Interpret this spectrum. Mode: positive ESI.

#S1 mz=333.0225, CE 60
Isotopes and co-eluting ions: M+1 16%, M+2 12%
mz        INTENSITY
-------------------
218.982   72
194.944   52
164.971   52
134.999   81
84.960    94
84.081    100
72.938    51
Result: Likely inorganic or metal-containing ion. Confidence 0.65. Retention time: 78 s.

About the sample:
Organism or sample type: Rattus norvegicus
Mass spectrometer: Thermo Q Exactive Orbitrap
Sample: material: feces; dose: 100 mg/kg body weight; health: CCl4-induced liver fibrosis; time: 2 weeks; treatment: 40% CCl4 + corn oil(Two times each week)
Study: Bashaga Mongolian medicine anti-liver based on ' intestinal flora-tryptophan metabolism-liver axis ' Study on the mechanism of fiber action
